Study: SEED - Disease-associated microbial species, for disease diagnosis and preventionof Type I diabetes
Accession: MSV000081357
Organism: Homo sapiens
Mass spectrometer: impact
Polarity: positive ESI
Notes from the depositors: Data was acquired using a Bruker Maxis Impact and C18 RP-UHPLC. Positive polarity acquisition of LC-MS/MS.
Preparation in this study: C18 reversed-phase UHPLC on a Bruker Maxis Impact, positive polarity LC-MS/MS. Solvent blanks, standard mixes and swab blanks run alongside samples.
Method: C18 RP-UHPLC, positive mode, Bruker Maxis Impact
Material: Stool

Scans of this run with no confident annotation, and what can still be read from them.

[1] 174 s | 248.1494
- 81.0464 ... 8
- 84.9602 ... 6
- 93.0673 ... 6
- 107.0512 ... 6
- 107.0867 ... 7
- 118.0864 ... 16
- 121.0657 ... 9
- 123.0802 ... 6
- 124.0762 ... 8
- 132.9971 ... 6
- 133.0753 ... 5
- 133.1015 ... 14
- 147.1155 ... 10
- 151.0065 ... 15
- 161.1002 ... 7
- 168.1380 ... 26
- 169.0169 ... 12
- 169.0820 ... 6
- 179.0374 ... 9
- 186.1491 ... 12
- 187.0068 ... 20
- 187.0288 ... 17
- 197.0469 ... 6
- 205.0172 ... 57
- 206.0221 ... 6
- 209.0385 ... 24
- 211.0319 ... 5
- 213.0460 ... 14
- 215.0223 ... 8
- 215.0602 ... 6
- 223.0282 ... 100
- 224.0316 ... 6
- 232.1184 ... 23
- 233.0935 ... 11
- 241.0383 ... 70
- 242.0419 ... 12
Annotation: Tentative composition C11H22NO5+. A better scan would help confirm this. Some main peaks are unassigned, so the spectrum may be mixed.

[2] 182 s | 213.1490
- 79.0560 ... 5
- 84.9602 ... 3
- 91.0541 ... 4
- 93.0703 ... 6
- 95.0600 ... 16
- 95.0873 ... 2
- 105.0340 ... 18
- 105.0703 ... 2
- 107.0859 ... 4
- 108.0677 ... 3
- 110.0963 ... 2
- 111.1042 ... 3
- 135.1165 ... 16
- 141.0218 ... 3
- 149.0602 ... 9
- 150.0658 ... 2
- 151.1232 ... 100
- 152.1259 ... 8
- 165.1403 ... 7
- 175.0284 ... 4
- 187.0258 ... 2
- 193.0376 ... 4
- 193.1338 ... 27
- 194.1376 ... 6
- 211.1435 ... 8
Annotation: Tentative composition C12H21O3+. Some main peaks are unassigned, so the spectrum may be mixed.

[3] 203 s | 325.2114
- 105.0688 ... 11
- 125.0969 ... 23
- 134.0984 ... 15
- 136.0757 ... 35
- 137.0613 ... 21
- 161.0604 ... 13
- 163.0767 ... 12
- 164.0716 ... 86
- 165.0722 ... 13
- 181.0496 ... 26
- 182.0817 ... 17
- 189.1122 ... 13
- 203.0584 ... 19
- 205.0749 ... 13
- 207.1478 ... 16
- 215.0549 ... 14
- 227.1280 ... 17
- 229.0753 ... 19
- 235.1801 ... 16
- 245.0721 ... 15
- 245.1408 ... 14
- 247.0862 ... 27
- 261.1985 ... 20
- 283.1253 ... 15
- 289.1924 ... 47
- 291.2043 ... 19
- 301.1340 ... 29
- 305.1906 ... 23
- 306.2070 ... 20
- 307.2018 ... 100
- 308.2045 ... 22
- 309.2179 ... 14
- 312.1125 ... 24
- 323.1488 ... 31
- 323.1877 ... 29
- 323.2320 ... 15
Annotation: Neutral losses: H2O to 307.2018, 2 H2O to 289.1924. Ranked ion formulas (unconfirmed): C17H29N2O4+ 0.87. Top candidate: [M+H]+ of C17H28N2O4. If C17H29N2O4+: assigned ions: 307.2018 C17H27N2O3+, 289.1924 C17H25N2O2+, 261.1985 C16H25N2O+, 235.1801 C14H23N2O+, 227.1280 C12H19O4+, 207.1478 C12H19N2O+, 189.1122 C9H17O4+, 182.0817 C9H12NO3+, 181.0496 C9H9O4+, 164.0716 C9H10NO2+, 163.0767 C10H11O2+, 161.0604 C10H9O2+, 137.0613 C8H9O2+, 136.0757 C8H10NO+, 125.0969 C8H13O+, 105.0688 C8H9+. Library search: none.

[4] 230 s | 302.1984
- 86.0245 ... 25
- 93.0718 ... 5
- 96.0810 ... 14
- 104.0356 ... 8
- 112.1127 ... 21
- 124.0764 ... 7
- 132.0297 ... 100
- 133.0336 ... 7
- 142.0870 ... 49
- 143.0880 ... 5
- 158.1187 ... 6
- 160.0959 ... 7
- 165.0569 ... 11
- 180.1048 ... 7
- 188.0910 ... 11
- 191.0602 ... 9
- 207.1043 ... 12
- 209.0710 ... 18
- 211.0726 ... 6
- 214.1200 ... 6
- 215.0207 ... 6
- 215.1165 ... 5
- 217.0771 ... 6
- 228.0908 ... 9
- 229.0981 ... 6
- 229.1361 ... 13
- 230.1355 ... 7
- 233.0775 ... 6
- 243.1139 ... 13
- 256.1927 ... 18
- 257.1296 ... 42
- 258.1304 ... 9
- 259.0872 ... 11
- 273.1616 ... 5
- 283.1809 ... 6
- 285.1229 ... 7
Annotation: Tentative composition C15H28NO5+.
Peak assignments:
- 256.1927: C14H26NO3+ (loss of CH2O2)
- 188.0910: C8H14NO4+
- 160.0959: C7H14NO3+
- 158.1187: C8H16NO2+
- 142.0870: C7H12NO2+
- 132.0297: C4H6NO4+
- 124.0764: C7H10NO+
- 112.1127: C7H14N+
- 104.0356: C3H6NO3+
- 96.0810: C6H10N+
- 86.0245: C3H4NO2+

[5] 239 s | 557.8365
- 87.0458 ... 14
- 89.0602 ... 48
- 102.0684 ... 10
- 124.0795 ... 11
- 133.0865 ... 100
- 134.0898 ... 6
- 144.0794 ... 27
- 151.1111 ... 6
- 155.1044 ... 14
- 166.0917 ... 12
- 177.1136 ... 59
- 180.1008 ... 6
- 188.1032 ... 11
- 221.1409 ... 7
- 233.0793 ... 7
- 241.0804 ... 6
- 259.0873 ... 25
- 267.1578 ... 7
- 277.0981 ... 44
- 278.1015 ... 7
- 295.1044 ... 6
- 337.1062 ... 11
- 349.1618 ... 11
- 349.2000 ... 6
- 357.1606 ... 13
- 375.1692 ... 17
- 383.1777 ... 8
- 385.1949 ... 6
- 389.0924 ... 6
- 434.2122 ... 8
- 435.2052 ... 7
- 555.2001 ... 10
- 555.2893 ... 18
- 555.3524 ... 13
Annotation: Low-mass fragments fit 89.0602 C4H9O2+, 87.0458 C4H7O2+. No formula scored well. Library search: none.

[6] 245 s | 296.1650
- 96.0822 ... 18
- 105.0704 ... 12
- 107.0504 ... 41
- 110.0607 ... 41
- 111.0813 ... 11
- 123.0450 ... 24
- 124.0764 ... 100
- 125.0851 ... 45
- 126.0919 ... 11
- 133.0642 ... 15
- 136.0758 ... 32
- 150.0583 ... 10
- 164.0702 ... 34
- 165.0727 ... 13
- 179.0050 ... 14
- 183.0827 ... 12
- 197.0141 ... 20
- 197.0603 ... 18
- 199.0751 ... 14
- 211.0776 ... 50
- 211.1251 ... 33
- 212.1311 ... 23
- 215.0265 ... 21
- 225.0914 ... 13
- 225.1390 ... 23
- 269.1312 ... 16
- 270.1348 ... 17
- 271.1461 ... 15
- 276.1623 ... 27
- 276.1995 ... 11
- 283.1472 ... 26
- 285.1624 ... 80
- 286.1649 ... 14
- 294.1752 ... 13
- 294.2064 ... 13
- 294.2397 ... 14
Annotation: Low-mass fragments fit 96.0822 C6H10N+. No formula scored well. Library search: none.

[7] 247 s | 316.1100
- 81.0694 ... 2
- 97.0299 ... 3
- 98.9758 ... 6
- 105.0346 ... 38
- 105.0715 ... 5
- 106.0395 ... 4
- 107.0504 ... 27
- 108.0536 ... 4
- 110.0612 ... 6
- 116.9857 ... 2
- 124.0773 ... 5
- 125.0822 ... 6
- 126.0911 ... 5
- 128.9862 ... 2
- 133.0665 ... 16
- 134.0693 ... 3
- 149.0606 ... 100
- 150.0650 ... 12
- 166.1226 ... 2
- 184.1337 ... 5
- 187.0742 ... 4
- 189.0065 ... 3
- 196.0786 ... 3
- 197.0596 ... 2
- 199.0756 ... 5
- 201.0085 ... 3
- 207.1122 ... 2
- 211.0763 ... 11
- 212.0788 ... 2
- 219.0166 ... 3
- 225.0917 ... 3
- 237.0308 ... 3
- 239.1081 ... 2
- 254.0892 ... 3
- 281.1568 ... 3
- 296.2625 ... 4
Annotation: Tentative composition C19H16FNNaO+. Another ion of the same compound would help confirm this.
Peak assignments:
- 133.0665: C9H9O+
- 126.0911: C7H12NO+
- 124.0773: C7H10NO+
- 110.0612: C6H8NO+
- 107.0504: C7H7O+
- 105.0346: C7H5O+

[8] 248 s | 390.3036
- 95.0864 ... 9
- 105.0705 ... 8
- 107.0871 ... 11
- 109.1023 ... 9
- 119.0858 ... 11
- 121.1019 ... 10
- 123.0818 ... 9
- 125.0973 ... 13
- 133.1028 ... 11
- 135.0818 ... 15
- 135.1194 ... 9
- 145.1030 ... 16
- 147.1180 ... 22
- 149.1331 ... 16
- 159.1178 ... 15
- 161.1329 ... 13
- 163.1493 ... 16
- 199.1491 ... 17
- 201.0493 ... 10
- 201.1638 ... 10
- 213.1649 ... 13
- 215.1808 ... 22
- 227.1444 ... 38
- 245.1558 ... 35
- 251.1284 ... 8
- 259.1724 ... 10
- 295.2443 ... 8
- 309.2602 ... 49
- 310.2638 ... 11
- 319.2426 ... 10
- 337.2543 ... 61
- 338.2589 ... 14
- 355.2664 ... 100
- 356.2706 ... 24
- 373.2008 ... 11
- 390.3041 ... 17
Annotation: Ion formula C24H40NO3+; adduct and structure open. A better scan would help confirm this.
Peak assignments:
- 390.3041: C24H40NO3+ (precursor)
- 355.2664: C24H35O2+ (loss of H2O + NH3)
- 337.2543: C24H33O+ (loss of 2 H2O + NH3)
- 319.2426: C24H31+ (loss of H9NO3)
- 309.2602: C23H33+ (loss of CH7NO3)
- 295.2443: C22H31+ (loss of C2H9NO3)
- 259.1724: C17H23O2+
- 245.1558: C16H21O2+
- 215.1808: C16H23+
- 213.1649: C16H21+
- 201.1638: C15H21+
- 199.1491: C15H19+
- 163.1493: C12H19+
- 161.1329: C12H17+
- 159.1178: C12H15+
- 149.1331: C11H17+
- 147.1180: C11H15+
- 145.1030: C11H13+
- 135.0818: C9H11O+
- 133.1028: C10H13+
- 125.0973: C8H13O+
- 123.0818: C8H11O+
- 121.1019: C9H13+
- 119.0858: C9H11+
- 109.1023: C8H13+
- 107.0871: C8H11+
- 105.0705: C8H9+
- 95.0864: C7H11+
